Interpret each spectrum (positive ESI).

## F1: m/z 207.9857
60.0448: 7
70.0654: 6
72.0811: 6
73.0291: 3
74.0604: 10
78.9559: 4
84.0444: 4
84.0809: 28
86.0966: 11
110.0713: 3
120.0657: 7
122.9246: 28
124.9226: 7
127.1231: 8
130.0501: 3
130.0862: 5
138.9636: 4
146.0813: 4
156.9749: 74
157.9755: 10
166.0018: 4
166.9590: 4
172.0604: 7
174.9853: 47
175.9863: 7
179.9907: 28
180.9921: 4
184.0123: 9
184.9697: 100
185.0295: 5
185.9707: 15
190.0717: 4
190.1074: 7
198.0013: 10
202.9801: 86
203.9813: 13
Reads as inorganic or metal-containing ion. Retention 15 s.

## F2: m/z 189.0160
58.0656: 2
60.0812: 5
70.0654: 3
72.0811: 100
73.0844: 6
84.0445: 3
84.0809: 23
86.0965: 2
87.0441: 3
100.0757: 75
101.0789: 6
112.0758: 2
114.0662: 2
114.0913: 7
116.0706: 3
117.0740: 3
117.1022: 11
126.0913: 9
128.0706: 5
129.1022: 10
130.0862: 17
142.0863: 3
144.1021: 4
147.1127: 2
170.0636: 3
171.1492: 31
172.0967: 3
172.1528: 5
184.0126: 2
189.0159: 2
Not annotated. Retention 17 s.

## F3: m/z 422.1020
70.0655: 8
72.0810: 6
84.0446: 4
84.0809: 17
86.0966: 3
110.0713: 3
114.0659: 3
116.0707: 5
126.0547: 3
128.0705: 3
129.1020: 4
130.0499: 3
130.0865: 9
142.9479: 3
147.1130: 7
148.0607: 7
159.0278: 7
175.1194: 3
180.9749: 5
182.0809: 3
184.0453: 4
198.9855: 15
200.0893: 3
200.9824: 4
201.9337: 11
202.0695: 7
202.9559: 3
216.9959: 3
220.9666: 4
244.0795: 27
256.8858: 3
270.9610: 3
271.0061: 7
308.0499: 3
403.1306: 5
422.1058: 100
Low-mass fragments fit 130.0499 C5H8NO3+, 116.0707 C5H10NO2+, 114.0659 C4H8N3O+, 86.0966 C5H12N+, 84.0809 C5H10N+, 84.0446 C4H6NO+, 72.0810 C4H10N+, 70.0655 C4H8N+. Retention 18 s.

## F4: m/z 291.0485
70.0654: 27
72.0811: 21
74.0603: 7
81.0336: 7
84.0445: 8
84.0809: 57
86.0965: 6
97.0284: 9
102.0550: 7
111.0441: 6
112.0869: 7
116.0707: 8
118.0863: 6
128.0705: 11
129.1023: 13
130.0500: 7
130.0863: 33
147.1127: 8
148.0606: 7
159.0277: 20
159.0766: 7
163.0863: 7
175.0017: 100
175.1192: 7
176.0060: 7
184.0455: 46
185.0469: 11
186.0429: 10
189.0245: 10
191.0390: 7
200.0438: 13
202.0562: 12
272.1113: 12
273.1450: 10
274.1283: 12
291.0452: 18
Low-mass fragments fit 130.0500 C5H8NO3+, 116.0707 C5H10NO2+, 102.0550 C4H8NO2+, 86.0965 C5H12N+, 84.0809 C5H10N+, 84.0445 C4H6NO+, 74.0603 C3H8NO+, 72.0811 C4H10N+, 70.0654 C4H8N+. Retention 18 s.

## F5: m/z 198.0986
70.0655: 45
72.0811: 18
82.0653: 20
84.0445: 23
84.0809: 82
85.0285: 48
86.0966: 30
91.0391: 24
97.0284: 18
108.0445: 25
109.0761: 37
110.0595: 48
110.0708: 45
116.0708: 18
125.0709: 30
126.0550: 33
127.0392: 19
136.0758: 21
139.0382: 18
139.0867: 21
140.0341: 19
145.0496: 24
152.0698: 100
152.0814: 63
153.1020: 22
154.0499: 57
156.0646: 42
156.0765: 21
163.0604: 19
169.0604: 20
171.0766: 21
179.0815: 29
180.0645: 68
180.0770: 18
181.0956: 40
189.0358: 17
Low-mass fragments fit 169.0604 C7H9N2O3+, 156.0765 C6H10N3O2+, 152.0814 C7H10N3O+, 140.0341 C6H6NO3+, 110.0708 C5H8N3+, 109.0761 C6H9N2+, 91.0391 C3H7O3+, 86.0966 C5H12N+, 82.0653 C5H8N+, 72.0811 C4H10N+, 70.0655 C4H8N+. Retention 21 s.

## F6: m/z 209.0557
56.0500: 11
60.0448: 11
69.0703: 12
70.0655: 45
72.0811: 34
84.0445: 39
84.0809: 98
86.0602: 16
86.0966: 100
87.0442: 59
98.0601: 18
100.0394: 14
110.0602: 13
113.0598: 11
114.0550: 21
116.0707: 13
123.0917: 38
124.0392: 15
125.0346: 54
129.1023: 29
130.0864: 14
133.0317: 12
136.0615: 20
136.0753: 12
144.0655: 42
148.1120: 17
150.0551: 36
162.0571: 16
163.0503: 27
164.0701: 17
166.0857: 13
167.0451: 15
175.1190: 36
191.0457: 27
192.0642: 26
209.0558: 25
The ion is C9H9N2O4+. May be an in-source fragment. Retention 22 s.

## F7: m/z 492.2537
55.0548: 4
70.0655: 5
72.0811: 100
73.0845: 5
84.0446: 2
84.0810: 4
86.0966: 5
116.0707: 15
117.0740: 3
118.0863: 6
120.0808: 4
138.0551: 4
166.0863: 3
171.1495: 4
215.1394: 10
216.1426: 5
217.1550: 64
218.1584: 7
Low-mass fragments fit 118.0863 C5H12NO2+, 116.0707 C5H10NO2+, 86.0966 C5H12N+, 72.0811 C4H10N+. Retention 31 s.

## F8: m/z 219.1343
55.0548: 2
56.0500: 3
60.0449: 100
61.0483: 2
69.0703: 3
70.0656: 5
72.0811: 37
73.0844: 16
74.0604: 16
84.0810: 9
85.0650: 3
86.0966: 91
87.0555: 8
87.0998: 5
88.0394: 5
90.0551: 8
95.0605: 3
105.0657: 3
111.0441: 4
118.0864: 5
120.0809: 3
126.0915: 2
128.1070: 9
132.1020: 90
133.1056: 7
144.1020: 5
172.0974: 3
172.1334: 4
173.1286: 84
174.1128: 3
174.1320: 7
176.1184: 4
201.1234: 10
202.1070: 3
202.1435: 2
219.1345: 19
Tentatively Serylleucine, CC(C)CC(NC(=O)C(N)CO)C(=O)O or a related isomer (C9H18N2O4, [M+H]+). Retention 33 s.
Chance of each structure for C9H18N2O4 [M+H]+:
- Serylleucine, CC(C)CC(NC(=O)C(N)CO)C(=O)O (19%)
- Ser-Ile, CCC(C)C(NC(=O)C(N)CO)C(=O)O (19%)
- other (62%)
Peaks:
- 219.1345: precursor
- 201.1234: C9H17N2O3+
- 173.1286: C8H17N2O2+
- 144.1020: C7H14NO2+
- 132.1020: C6H14NO2+
- 128.1070: C7H14NO+
- 118.0864: C5H12NO2+
- 111.0441: C6H7O2+
- 90.0551: C3H8NO2+
- 88.0394: C3H6NO2+
- 87.0555: C3H7N2O+
- 86.0966: C5H12N+
- 84.0810: C5H10N+
- 74.0604: C3H8NO+
- 72.0811: C4H10N+
- 70.0656: C4H8N+
- 60.0449: C2H6NO+

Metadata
Organism or sample type: Mus musculus
Mass spectrometer: Q Exactive
Study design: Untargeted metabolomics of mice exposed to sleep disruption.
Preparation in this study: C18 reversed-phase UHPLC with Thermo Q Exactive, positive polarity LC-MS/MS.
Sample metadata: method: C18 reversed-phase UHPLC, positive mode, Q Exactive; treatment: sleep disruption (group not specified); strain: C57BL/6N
Title: ONR MouseStudy
MassIVE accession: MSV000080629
